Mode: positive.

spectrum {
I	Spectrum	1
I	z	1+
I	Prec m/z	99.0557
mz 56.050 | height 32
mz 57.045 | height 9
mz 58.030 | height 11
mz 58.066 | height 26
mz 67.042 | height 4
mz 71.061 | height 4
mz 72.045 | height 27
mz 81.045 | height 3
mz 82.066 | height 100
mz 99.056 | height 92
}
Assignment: C4H7N2O+; most likely C4H6N2O as [M+H]+. No structure assigned. Observed at 702 s.

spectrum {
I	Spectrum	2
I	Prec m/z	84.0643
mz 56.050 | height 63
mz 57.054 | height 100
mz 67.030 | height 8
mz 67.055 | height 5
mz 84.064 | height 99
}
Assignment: Losses from the precursor: HCN to 57.054. Observed at 695 s.

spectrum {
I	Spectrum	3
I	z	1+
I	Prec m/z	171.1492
mz 55.055 | height 18 | assignment C4H7+ loss of C5H12N2O
mz 72.045 | height 90 | assignment C3H6NO+ loss of C6H13N
mz 83.086 | height 24 | assignment C6H11+ loss of C3H8N2O
mz 85.077 | height 4 | assignment C4H9N2+ loss of C5H10O
mz 89.071 | height 83 | assignment C3H9N2O+ loss of C6H10
mz 94.061 | height 4
mz 111.092 | height 9 | assignment C6H11N2+ loss of C3H8O
mz 113.108 | height 13 | assignment C6H13N2+ loss of C3H6O
mz 154.134 | height 12
mz 171.149 | height 100 | assignment C9H19N2O+ (precursor)
}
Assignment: C9H19N2O+; most likely C9H18N2O as [M+H]+. No structure assigned. Confidence 0.88. Observed at 680 s.
Candidates for C9H18N2O [M+H]+, with the chance of each: 3-Cyclohexyl-1,1-dimethylurea, CN(C)C(=O)NC1CCCCC1: 0.27; none of these: 0.73

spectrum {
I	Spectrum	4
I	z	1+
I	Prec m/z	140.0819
mz 56.050 | height 35 | assignment C3H6N+ loss of C3H4N2O
mz 59.061 | height 41 | assignment C2H7N2+ loss of C4H3NO
mz 59.931 | height 33
mz 70.066 | height 44 | assignment C4H8N+ loss of C2H2N2O
mz 84.081 | height 85 | assignment C5H10N+ loss of CN2O
mz 100.051 | height 74 | assignment C3H6N3O+ loss of C3H4
mz 100.087 | height 38
mz 111.092 | height 30
mz 118.968 | height 100
mz 125.107 | height 55
}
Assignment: Tentative composition C6H10N3O+. Confidence 0.81. Observed at 703 s.

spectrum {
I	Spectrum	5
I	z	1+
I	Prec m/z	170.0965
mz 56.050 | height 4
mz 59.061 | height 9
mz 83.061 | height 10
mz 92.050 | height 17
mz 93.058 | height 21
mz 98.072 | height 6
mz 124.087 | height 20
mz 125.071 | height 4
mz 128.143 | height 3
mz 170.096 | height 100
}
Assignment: Ion formula C12H12N+; adduct and structure open. Observed at 679 s.

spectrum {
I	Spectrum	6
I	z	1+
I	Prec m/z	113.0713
mz 54.035 | height 15 | assignment C3H4N+ loss of C2H5NO
mz 58.066 | height 4 | assignment C3H8N+ loss of C2HNO
mz 60.045 | height 7 | assignment C2H6NO+ loss of C3H3N
mz 69.034 | height 4
mz 70.066 | height 16 | assignment C4H8N+ loss of HNCO
mz 72.081 | height 5
mz 83.061 | height 100 | assignment C4H7N2+ loss of CH2O
mz 95.061 | height 4 | assignment C5H7N2+ loss of H2O
mz 96.081 | height 19
mz 113.071 | height 11 | assignment C5H9N2O+ (precursor)
}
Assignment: C5H9N2O+; most likely C5H8N2O as [M+H]+. No structure assigned. Confidence 0.72. Observed at 692 s.
Candidates for C5H8N2O [M+H]+, with the chance of each: 2H-pyrimidin-1-ylmethanol, OCN1C=CC=NC1: 0.13; none of these: 0.87

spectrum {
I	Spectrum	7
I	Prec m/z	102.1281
mz 56.050 | height 7
mz 58.066 | height 13 | assignment C3H8N+ loss of C3H8
mz 59.061 | height 4
mz 59.074 | height 4
mz 60.045 | height 2
mz 60.064 | height 3
mz 72.081 | height 4 | assignment C4H10N+ loss of C2H6
mz 74.097 | height 20 | assignment C4H12N+ loss of C2H4
mz 87.068 | height 3
mz 102.128 | height 100 | assignment C6H16N+ (precursor)
}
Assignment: Tentatively Triethylamine, CCN(CC)CC (C6H15N, [M+H]+). Class: Organonitrogen compounds. Confidence 0.58. Observed at 700 s.
Candidates for C6H15N [M+H]+, with the chance of each: Triethylamine, CCN(CC)CC: 0.58; N,N-dimethylbutylamine, CCCCN(C)C: 0.04; hexylamine, CCCCCCN: 0.03; none of these: 0.35

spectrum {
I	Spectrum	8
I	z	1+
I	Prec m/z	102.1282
mz 56.050 | height 8
mz 58.066 | height 13 | assignment C3H8N+ loss of C3H8
mz 59.061 | height 4
mz 59.074 | height 4
mz 60.064 | height 4
mz 72.081 | height 4 | assignment C4H10N+ loss of C2H6
mz 74.097 | height 21 | assignment C4H12N+ loss of C2H4
mz 85.029 | height 2
mz 87.068 | height 3
mz 102.128 | height 100 | assignment C6H16N+ (precursor)
}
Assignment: Tentatively Triethylamine, CCN(CC)CC (C6H15N, [M+H]+). Class: Organonitrogen compounds. Confidence 0.59. Observed at 689 s.
Candidates for C6H15N [M+H]+, with the chance of each: Triethylamine, CCN(CC)CC: 0.59; N,N-dimethylbutylamine, CCCCN(C)C: 0.04; hexylamine, CCCCCCN: 0.03; none of these: 0.34

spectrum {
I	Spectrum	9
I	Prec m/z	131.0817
mz 57.071 | height 30 | assignment C4H9+ loss of CH2N2O2
mz 58.074 | height 25
mz 59.061 | height 16 | assignment C2H7N2+ loss of C3H4O2
mz 72.081 | height 100 | assignment C4H10N+ loss of CHNO2
mz 74.097 | height 24
mz 75.100 | height 15
mz 78.927 | height 12
mz 85.076 | height 68 | assignment C4H9N2+ loss of CH2O2
mz 98.048 | height 18
mz 107.951 | height 15
}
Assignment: C5H11N2O2+; most likely C5H10N2O2 as [M+H]+. No structure assigned. Confidence 0.83. Observed at 684 s.

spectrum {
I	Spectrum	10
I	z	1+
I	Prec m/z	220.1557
mz 95.061 | height 37 | assignment C5H7N2+ loss of C6H11N3
mz 109.076 | height 28 | assignment C6H9N2+ loss of C5H9N3
mz 110.072 | height 27 | assignment C5H8N3+ loss of C6H10N2
mz 136.087 | height 29 | assignment C7H10N3+ loss of C4H8N2
mz 137.082 | height 84 | assignment C6H9N4+ loss of C5H9N
mz 161.082 | height 29 | assignment C8H9N4+ loss of C3H9N
mz 178.108 | height 32
mz 179.093 | height 100
mz 203.129 | height 29
mz 220.155 | height 83 | assignment C11H18N5+ (precursor)
}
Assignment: Tentative composition C11H18N5+. Confidence 0.52. Observed at 683 s.

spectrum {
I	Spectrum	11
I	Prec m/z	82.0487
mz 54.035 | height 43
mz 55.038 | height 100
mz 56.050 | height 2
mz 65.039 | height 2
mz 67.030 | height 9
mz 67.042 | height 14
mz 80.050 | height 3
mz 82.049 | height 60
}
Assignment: Losses from the precursor: HCN to 55.038. Observed at 699 s.

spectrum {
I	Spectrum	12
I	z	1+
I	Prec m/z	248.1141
mz 95.061 | height 31 | assignment C5H7N2+ loss of C6H7N3O2
mz 120.056 | height 17 | assignment C6H6N3+ loss of C5H8N2O2
mz 124.087 | height 14 | assignment C6H10N3+ loss of C5H4N2O2
mz 125.091 | height 14
mz 137.082 | height 85 | assignment C6H9N4+ loss of C5H5NO2
mz 161.082 | height 100 | assignment C8H9N4+ loss of C3H5NO2
mz 179.093 | height 77 | assignment C8H11N4O+ loss of C3H3NO
mz 202.109 | height 14 | assignment C10H12N5+ loss of CH2O2
mz 207.088 | height 22 | assignment C9H11N4O2+ loss of C2H3N
mz 220.119 | height 39 | assignment C10H14N5O+ loss of CO
}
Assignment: Tentative composition C11H14N5O2+. Confidence 0.61. Observed at 688 s.

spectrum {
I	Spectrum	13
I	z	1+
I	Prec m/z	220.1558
mz 97.076 | height 27 | assignment C5H9N2+ loss of C6H9N3
mz 109.076 | height 30 | assignment C6H9N2+ loss of C5H9N3
mz 112.087 | height 31 | assignment C5H10N3+ loss of C6H8N2
mz 136.087 | height 30 | assignment C7H10N3+ loss of C4H8N2
mz 137.082 | height 87 | assignment C6H9N4+ loss of C5H9N
mz 161.082 | height 35 | assignment C8H9N4+ loss of C3H9N
mz 178.109 | height 37 | assignment C8H12N5+ loss of C3H6
mz 179.093 | height 100
mz 203.129 | height 32 | assignment C11H15N4+ loss of NH3
mz 220.156 | height 96 | assignment C11H18N5+ (precursor)
}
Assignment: Tentative composition C11H18N5+. Confidence 0.52. Observed at 694 s.

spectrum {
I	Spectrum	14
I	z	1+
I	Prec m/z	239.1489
mz 57.071 | height 7 | assignment C4H9+ loss of C6H14O6
mz 81.071 | height 6 | assignment C6H9+ loss of C4H14O6
mz 89.060 | height 100 | assignment C4H9O2+ loss of C6H14O4
mz 95.086 | height 5 | assignment C7H11+ loss of C3H12O6
mz 111.092 | height 5
mz 130.087 | height 5
mz 133.086 | height 45 | assignment C6H13O3+ loss of C4H10O3
mz 171.067 | height 5
mz 198.078 | height 16
mz 212.092 | height 6
}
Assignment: Tentatively pentaethylene glycol, OCCOCCOCCOCCOCCO (C10H22O6, [M+H]+). A better scan would help confirm this. Confidence 0.63. Observed at 694 s.
Candidates for C10H22O6 [M+H]+, with the chance of each: pentaethylene glycol, OCCOCCOCCOCCOCCO: 0.63; none of these: 0.37

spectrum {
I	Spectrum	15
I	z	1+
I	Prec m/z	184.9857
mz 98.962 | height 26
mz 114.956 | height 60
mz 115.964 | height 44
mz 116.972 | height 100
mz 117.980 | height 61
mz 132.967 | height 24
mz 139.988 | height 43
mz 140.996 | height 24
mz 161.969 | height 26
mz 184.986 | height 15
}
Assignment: Likely inorganic or metal-containing ion. Confidence 0.80. Observed at 683 s.

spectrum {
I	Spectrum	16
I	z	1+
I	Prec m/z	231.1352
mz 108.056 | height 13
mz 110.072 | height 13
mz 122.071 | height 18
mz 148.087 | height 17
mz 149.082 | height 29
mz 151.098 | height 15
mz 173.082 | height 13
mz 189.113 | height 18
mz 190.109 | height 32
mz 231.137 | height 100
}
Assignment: Tentative formulas, best first: C11H15N6+ 0.76. Assuming C11H15N6+: peaks explained: 190.109 C9H12N5+, 189.113 C10H13N4+, 173.082 C9H9N4+, 151.098 C7H11N4+, 149.082 C7H9N4+, 148.087 C8H10N3+, 122.071 C6H8N3+, 110.072 C5H8N3+, 108.056 C5H6N3+. Observed at 697 s.

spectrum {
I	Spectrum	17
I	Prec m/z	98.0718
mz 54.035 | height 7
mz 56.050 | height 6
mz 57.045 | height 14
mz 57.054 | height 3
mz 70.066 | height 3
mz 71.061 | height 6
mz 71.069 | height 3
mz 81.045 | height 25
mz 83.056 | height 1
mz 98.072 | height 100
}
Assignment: Tentative formulas, best first: C4H8N3+ 0.90. If right, neutral C4H7N3, [M+H]+. Assuming C4H8N3+: peaks explained: 81.045 C4H5N2+, 71.061 C3H7N2+, 57.045 C2H5N2+, 56.050 C3H6N+, 54.035 C3H4N+. Losses from the precursor: NH3 to 81.045, HCN to 71.061. Observed at 696 s.

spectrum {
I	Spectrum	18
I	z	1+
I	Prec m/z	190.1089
mz 67.030 | height 71 | assignment C3H3N2+ loss of C6H9N3
mz 80.050 | height 23 | assignment C5H6N+ loss of C4H6N4
mz 108.056 | height 23 | assignment C5H6N3+ loss of C4H6N2
mz 110.072 | height 25 | assignment C5H8N3+ loss of C4H4N2
mz 122.071 | height 29 | assignment C6H8N3+ loss of C3H4N2
mz 148.087 | height 26 | assignment C8H10N3+ loss of CH2N2
mz 149.082 | height 92 | assignment C7H9N4+ loss of C2H3N
mz 150.090 | height 35 | assignment C7H10N4+•
mz 163.098 | height 23 | assignment C8H11N4+ loss of HCN
mz 190.109 | height 100 | assignment C9H12N5+ (precursor)
}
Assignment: Ion formula C9H12N5+; adduct and structure open. A better scan would help confirm this. Confidence 0.94. Observed at 698 s.

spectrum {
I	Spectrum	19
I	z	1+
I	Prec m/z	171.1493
mz 55.055 | height 14 | assignment C4H7+ loss of C5H12N2O
mz 72.045 | height 85 | assignment C3H6NO+ loss of C6H13N
mz 83.086 | height 24 | assignment C6H11+ loss of C3H8N2O
mz 89.071 | height 83 | assignment C3H9N2O+ loss of C6H10
mz 92.050 | height 3
mz 93.058 | height 4
mz 111.092 | height 10 | assignment C6H11N2+ loss of C3H8O
mz 113.108 | height 11 | assignment C6H13N2+ loss of C3H6O
mz 154.134 | height 8
mz 171.149 | height 100 | assignment C9H19N2O+ (precursor)
}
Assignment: C9H19N2O+; most likely C9H18N2O as [M+H]+. No structure assigned. Confidence 0.89. Observed at 701 s.
Candidates for C9H18N2O [M+H]+, with the chance of each: 3-Cyclohexyl-1,1-dimethylurea, CN(C)C(=O)NC1CCCCC1: 0.28; none of these: 0.72

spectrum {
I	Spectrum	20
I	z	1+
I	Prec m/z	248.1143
mz 68.050 | height 14 | assignment C4H6N+ loss of C7H8N4O2
mz 95.061 | height 33 | assignment C5H7N2+ loss of C6H7N3O2
mz 120.056 | height 23 | assignment C6H6N3+ loss of C5H8N2O2
mz 124.087 | height 11 | assignment C6H10N3+ loss of C5H4N2O2
mz 137.082 | height 80 | assignment C6H9N4+ loss of C5H5NO2
mz 161.082 | height 100 | assignment C8H9N4+ loss of C3H5NO2
mz 179.093 | height 61 | assignment C8H11N4O+ loss of C3H3NO
mz 202.109 | height 21 | assignment C10H12N5+ loss of CH2O2
mz 207.088 | height 13 | assignment C9H11N4O2+ loss of C2H3N
mz 220.119 | height 29 | assignment C10H14N5O+ loss of CO
}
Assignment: Tentative composition C11H14N5O2+. Confidence 0.61. Observed at 700 s.

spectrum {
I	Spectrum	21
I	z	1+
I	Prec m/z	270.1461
mz 57.071 | height 12 | assignment C4H9+
mz 110.072 | height 10 | assignment C5H8N3+ loss of C8H8N4
mz 120.056 | height 9 | assignment C6H6N3+ loss of C7H10N4
mz 149.082 | height 13 | assignment C7H9N4+ loss of C6H7N3
mz 161.082 | height 13 | assignment C8H9N4+ loss of C5H7N3
mz 188.093 | height 28 | assignment C9H10N5+ loss of C4H6N2
mz 228.124 | height 12
mz 229.119 | height 33 | assignment C11H13N6+ loss of C2H3N
mz 229.235 | height 11
mz 270.147 | height 100 | assignment C13H16N7+ (precursor)
}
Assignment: Tentative composition C13H16N7+. A better scan would help confirm this. Confidence 0.70. Observed at 684 s.

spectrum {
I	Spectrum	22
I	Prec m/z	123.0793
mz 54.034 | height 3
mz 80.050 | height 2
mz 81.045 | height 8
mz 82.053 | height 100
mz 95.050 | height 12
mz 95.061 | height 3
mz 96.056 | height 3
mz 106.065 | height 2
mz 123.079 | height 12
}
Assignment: Small ions: 95.050 C6H7O+, 81.045 C4H5N2+. Observed at 678 s.

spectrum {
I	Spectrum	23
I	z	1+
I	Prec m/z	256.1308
mz 57.071 | height 19 | assignment C4H9+ loss of C8H5N7
mz 81.045 | height 12 | assignment C4H5N2+ loss of C8H9N5
mz 173.082 | height 11
mz 174.077 | height 20 | assignment C8H8N5+ loss of C4H6N2
mz 176.093 | height 10 | assignment C8H10N5+ loss of C4H4N2
mz 214.109 | height 23 | assignment C11H12N5+ loss of CH2N2
mz 215.104 | height 11
mz 216.112 | height 20 | assignment C10H12N6+•
mz 239.148 | height 11
mz 256.131 | height 100 | assignment C12H14N7+ (precursor)
}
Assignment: Tentative composition C12H14N7+. A better scan would help confirm this. Confidence 0.81. Observed at 691 s.

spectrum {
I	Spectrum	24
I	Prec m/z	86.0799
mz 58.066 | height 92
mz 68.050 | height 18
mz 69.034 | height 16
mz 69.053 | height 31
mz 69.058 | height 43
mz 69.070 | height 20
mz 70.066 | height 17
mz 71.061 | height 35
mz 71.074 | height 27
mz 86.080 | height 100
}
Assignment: Losses from the precursor: NH3 to 69.053. Observed at 698 s.

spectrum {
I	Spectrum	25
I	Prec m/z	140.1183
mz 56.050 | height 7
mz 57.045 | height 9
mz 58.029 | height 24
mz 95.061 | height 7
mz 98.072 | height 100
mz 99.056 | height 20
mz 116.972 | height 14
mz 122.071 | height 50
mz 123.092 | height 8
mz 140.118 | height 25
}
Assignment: Ion formula C7H14N3+; adduct and structure open. Observed at 684 s.

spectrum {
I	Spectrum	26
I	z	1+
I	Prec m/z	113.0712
mz 54.035 | height 16 | assignment C3H4N+ loss of C2H5NO
mz 58.066 | height 4 | assignment C3H8N+ loss of C2HNO
mz 60.045 | height 7 | assignment C2H6NO+ loss of C3H3N
mz 69.034 | height 5 | assignment C4H5O+ loss of CH4N2
mz 70.066 | height 17 | assignment C4H8N+ loss of HNCO
mz 72.081 | height 6
mz 83.061 | height 100 | assignment C4H7N2+ loss of CH2O
mz 95.061 | height 5 | assignment C5H7N2+ loss of H2O
mz 96.081 | height 19
mz 113.071 | height 12 | assignment C5H9N2O+ (precursor)
}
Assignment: C5H9N2O+; most likely C5H8N2O as [M+H]+. No structure assigned. Confidence 0.76. Observed at 703 s.

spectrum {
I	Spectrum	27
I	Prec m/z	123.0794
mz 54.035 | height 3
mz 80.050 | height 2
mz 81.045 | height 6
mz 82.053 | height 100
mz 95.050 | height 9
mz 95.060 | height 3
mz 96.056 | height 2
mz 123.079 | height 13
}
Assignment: Small ions: 95.050 C6H7O+, 81.045 C4H5N2+. Observed at 690 s.

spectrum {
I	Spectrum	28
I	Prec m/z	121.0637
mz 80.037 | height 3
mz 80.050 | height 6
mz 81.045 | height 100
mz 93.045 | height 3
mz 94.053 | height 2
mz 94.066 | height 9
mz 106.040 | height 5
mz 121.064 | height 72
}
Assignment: Small ions: 81.045 C4H5N2+, 80.050 C5H6N+. Observed at 696 s.

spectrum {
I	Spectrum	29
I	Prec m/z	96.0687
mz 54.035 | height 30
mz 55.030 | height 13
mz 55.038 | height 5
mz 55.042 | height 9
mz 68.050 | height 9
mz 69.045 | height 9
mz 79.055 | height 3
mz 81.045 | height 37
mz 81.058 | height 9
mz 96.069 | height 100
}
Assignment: Small ions: 81.045 C4H5N2+, 69.045 C3H5N2+, 68.050 C4H6N+, 55.030 C2H3N2+, 54.035 C3H4N+. Observed at 686 s.

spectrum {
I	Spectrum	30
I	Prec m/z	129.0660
mz 59.061 | height 61 | assignment C2H7N2+ loss of C3H2O2
mz 60.045 | height 37 | assignment C2H6NO+ loss of C3H3NO
mz 70.066 | height 31 | assignment C4H8N+ loss of CHNO2
mz 71.069 | height 25
mz 83.061 | height 22 | assignment C4H7N2+ loss of CH2O2
mz 84.045 | height 24 | assignment C4H6NO+ loss of CH3NO
mz 87.092 | height 13
mz 111.092 | height 12
mz 112.088 | height 15
mz 112.095 | height 100
}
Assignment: Ion formula C5H9N2O2+; adduct and structure open. Confidence 0.99. Observed at 685 s.

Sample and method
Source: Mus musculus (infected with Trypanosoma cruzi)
Instrument: Q Exactive
Study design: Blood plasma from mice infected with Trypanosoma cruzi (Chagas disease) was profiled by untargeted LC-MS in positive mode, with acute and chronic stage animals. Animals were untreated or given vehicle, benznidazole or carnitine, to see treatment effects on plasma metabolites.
Method: polar C18, positive mode, Q Exactive
Health: acute Chagas disease
Treatment: carnitine
Extract: methanol (100%)
Latitude and longitude as deposited: 35.19 N, 97.44 W
Material: blood plasma
Dataset: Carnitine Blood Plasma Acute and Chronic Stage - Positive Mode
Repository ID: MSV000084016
